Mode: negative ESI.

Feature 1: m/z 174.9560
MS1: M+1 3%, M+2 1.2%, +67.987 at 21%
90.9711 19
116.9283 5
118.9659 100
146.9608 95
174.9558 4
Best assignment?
Likely calcium adduct ion: CaC3H3O6-. Retention 6.0 min. Collision energy 35.

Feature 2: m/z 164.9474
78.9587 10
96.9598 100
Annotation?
Reads as inorganic or metal-containing ion. The spectrum may be mixed. Retention 6.0 min. Collision energy 35.

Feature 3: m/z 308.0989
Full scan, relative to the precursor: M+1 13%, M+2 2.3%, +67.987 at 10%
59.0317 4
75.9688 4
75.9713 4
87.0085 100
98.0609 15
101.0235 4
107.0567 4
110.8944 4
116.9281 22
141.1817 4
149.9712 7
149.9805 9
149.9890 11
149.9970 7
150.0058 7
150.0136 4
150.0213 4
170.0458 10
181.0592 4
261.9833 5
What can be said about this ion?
[M-H]- of C11H19NO9; best candidate, uncertain: N-acetylneuraminate, CC(=O)NC1C(O)CC(O)(C(=O)O)OC1C(O)C(O)CO. Retention 6.0 min. Collision energy 35.
Annotated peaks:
- 170.0458: C7H8NO4-
- 101.0235: C4H5O3-
- 98.0609: C5H8NO-
- 87.0085: C3H3O3-
Candidates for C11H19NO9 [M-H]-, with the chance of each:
- N-acetylneuraminate, CC(=O)NC1C(O)CC(O)(C(=O)O)OC1C(O)C(O)CO 0.65
- Aceneuramic acid, CC(=O)NC(C(O)CC(=O)C(=O)O)C(O)C(O)C(O)CO 0.06
- not listed 0.29

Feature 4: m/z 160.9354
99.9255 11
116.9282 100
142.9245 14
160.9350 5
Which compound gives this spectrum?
Reads as inorganic or metal-containing ion. Retention 6.0 min. Collision energy 35.

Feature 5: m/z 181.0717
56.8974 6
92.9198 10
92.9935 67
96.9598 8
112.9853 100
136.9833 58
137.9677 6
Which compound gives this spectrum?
Best ion formula, uncertain: C6H13O6-. Some main peaks are unassigned, so the spectrum may be mixed. The spectrum may be mixed. Retention 6.0 min. Collision energy 35.

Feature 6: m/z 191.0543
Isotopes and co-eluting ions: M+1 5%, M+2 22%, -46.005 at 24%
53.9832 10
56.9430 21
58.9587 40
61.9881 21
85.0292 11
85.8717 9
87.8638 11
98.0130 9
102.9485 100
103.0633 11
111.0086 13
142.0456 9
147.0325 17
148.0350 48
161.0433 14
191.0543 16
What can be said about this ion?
Best ion formula, uncertain: C10H8NO3-. The selected precursor is its M+1 isotope peak. Retention 6.0 min. Collision energy 35.

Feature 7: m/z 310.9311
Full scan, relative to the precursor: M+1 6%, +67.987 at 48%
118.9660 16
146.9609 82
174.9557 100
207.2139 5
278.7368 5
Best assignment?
Reads as inorganic or metal-containing ion. Retention 6.0 min. Collision energy 35.

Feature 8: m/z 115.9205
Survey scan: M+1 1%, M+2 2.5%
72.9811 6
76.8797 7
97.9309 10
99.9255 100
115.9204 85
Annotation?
Reads as inorganic or metal-containing ion. Retention 6.0 min. Collision energy 35.

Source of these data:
Organism or sample type: Homo sapiens
Mass spectrometer: Thermo Fusion Tribrid Orbitrap
Sample metadata: material: colon biopsy; treatment: none (non-IBD control); clinical group: non-IBD control; factor: Control; sample source: Biopsy; chromatography: Reversed phase; ACQUITY UPLC CSH C18 (100 x 1 mm, 1.7 um)
Project: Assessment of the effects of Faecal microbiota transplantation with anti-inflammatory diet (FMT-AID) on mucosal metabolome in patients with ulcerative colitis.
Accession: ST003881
